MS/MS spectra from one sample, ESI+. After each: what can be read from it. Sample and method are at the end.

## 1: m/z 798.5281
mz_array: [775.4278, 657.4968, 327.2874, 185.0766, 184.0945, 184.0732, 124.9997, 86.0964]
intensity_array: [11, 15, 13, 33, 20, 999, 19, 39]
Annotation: Best ion formula, uncertain: C43H77NO10P+. Likely class: Glycerophospholipids. RT 5.0 min. Energy setting: 30.
Assigned peaks: 184.0732: C5H15NO4P+

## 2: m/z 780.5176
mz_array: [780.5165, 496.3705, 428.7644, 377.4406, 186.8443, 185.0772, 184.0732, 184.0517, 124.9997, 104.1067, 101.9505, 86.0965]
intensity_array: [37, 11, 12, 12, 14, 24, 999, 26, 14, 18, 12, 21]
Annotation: Best ion formula, uncertain: C43H75NO9P+. Likely class: Glycerophospholipids. RT 5.0 min. Energy setting: 30.
Assigned peaks: 184.0732: C5H15NO4P+ | 780.5165: C43H75NO9P+ precursor

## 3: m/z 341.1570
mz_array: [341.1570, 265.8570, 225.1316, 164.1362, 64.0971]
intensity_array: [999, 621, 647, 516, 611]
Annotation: Best ion formula, uncertain: C15H26NaO7+. This scan alone may not settle the call. Much of the strong signal is not assigned to this ion. The spectrum may be mixed. RT 5.1 min. Energy setting: 30.

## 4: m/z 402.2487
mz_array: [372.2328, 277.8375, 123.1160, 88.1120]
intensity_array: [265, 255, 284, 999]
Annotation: Best ion formula, uncertain: C20H36NO7+. Another ion of the same compound would help confirm this. The spectrum may be mixed. RT 5.1 min. Energy setting: 30.
Assigned peaks: 88.1120: C5H14N+ | 123.1160: C9H15+

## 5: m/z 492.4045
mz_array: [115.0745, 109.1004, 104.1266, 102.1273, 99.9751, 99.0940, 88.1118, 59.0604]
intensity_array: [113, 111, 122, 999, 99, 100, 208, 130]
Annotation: Best ion formula, uncertain: C30H54NO4+. RT 5.1 min. Energy setting: 30.
Assigned peaks: 88.1118: C5H14N+ | 102.1273: C6H16N+ | 109.1004: C8H13+ | 115.0745: C6H11O2+

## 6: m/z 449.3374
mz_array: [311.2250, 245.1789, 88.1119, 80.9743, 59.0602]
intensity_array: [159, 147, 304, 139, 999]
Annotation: Best ion formula, uncertain: C26H45N2O4+. This scan alone may not settle the call. RT 5.1 min. Energy setting: 30.
Assigned peaks: 59.0602: C2H7N2+ | 88.1119: C5H14N+

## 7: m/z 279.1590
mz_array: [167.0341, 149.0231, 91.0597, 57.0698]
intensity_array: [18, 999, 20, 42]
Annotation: Likely formula C16H22O4 ([M+H]+, ion C16H23O4+). Likely class: Benzene and substituted derivatives. RT 5.1 min. Energy setting: 30.
Assigned peaks: 57.0698: C4H9+ | 149.0231: C8H5O3+ (loss of C8H18O)
Candidates for C16H22O4 [M+H]+, with the chance of each: Dibutyl phthalate, CCCCOC(=O)c1ccccc1C(=O)OCCCC, p=26% | Diisobutyl phthalate, CC(C)COC(=O)c1ccccc1C(=O)OCC(C)C, p=9% | Octyl hydrogen phthalate, CCCCCCCCOC(=O)c1ccccc1C(=O)O, p=5% | not listed, p=60%

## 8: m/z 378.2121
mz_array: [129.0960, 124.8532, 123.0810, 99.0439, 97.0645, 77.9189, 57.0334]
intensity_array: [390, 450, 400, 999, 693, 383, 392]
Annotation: Likely formula C17H28O8 ([M+NH4]+, ion C17H32NO8+). This scan alone may not settle the call. RT 5.1 min. Energy setting: 30.
Assigned peaks: 57.0334: C3H5O+ | 97.0645: C6H9O+ | 99.0439: C5H7O2+ | 123.0810: C8H11O+
Candidates for C17H28O8 [M+NH4]+, with the chance of each: C(OCC(COCC1CO1)(COCC1CO1)COCC1CO1)C1CO1, p=34% | CCC(=O)OCC(COC(=O)CC)(COC(=O)CC)COC(=O)CC, p=5% | not listed, p=61%

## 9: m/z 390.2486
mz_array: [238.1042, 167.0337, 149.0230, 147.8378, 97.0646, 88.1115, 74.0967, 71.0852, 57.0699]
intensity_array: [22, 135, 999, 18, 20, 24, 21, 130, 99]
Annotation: Small ions: 71.0852 C5H11+, 57.0699 C4H9+. RT 5.1 min. Energy setting: 30.

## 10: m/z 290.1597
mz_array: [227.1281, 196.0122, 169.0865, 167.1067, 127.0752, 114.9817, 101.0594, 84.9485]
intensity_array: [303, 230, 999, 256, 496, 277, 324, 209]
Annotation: Ion formula C13H24NO6+; adduct and structure open. This scan alone may not settle the call. RT 5.1 min. Energy setting: 30.
Assigned peaks: 101.0594: C5H9O2+ (loss of C8H15NO4) | 127.0752: C7H11O2+ (loss of C6H13NO4) | 167.1067: C10H15O2+ (loss of C3H9NO4) | 169.0865: C9H13O3+ (loss of C4H11NO3) | 227.1281: C12H19O4+ (loss of CH5NO2)
Candidates for C13H23NO6 [M+H]+, with the chance of each: diethyl 2-[(2S)-4-methyl-1-nitropentan-2-yl]propanedioate, CCOC(=O)C(C(=O)OCC)C(CC(C)C)C[N+](=O)[O-], p=15% | not listed, p=85%

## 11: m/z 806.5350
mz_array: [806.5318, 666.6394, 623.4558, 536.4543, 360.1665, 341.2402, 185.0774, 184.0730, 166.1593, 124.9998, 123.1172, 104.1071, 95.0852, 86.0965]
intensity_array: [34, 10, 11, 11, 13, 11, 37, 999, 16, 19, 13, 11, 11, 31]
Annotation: Best ion formula, uncertain: C45H77NO9P+. RT 5.1 min. Energy setting: 30.
Assigned peaks: 184.0730: C5H15NO4P+ | 806.5318: C45H77NO9P+ precursor

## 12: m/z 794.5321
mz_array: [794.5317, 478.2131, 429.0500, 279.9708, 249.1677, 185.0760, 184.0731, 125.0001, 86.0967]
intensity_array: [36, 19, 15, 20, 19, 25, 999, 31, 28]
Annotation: Probably PC 36:6;O, C44H76NO9P, as [M+H]+. RT 5.1 min. Energy setting: 30.
Assigned peaks: 184.0731: C5H15NO4P+ | 794.5317: C44H77NO9P+ precursor

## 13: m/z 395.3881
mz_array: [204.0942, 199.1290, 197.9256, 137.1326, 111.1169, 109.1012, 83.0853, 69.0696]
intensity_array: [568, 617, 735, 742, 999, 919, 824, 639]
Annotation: A weak lead: FA 26:1, C26H50O2, [M+H]+. The spectrum may be mixed. RT 5.1 min. Energy setting: 30.
Assigned peaks: 69.0696: C5H9+ | 83.0853: C6H11+ | 109.1012: C8H13+ | 111.1169: C8H15+ | 137.1326: C10H17+

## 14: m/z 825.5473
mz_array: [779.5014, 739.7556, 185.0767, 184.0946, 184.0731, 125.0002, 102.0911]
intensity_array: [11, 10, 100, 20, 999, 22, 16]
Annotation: Ion formula C45H79NO10P+; adduct and structure open. The selected precursor is its M+1 isotope peak. RT 5.1 min. Energy setting: 30.

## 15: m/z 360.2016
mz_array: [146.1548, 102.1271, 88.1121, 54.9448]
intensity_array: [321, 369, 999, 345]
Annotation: Best ion formula, uncertain: C17H30NO7+. This scan alone may not settle the call. The spectrum may be mixed. RT 5.1 min. Energy setting: 30.
Assigned peaks: 88.1121: C5H14N+ | 102.1271: C6H16N+

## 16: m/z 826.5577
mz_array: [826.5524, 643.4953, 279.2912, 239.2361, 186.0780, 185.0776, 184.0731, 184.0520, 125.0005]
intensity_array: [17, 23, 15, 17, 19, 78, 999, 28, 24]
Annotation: Best ion formula, uncertain: C45H81NO10P+. Likely class: Glycerophospholipids. RT 5.1 min. Energy setting: 30.
Assigned peaks: 184.0731: C5H15NO4P+ | 826.5524: C45H81NO10P+ precursor
Candidates for C45H80NO10P [M+H]+, with the chance of each: CCCCCCCCCCCCCCCCC(=O)OCC(COP(=O)([O-])OCC[N+](C)(C)C)OC(=O)CCCC=CCC1C=CC(=O)C1C=CC(O)CCCCC, p=13% | CCCCCCCCCCCCCCCCC(=O)OC(COC(=O)CCCC=CCC1C=CC(=O)C1C=CC(O)CCCCC)COP(=O)([O-])OCC[N+](C)(C)C, p=7% | not listed, p=80%

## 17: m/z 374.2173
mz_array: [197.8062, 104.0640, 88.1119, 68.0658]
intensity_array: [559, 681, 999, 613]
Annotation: Best ion formula, uncertain: C18H32NO7+. This scan alone may not settle the call. Much of the strong signal is not assigned to this ion. The spectrum may be mixed. RT 5.1 min. Energy setting: 30.

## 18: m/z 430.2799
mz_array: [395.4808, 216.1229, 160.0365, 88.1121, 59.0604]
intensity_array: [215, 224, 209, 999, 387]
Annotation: Small ions: 88.1121 C5H14N+, 59.0604 C2H7N2+. The spectrum may be mixed. RT 5.1 min. Energy setting: 30.

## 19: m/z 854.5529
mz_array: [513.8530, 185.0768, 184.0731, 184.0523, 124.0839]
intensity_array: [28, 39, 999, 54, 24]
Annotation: Best ion formula, uncertain: C44H82NNaO11P+. Another ion of the same compound would help confirm this. RT 5.1 min. Energy setting: 30.

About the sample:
Instrument: Thermo Orbitrap ID-X Tribrid
Sample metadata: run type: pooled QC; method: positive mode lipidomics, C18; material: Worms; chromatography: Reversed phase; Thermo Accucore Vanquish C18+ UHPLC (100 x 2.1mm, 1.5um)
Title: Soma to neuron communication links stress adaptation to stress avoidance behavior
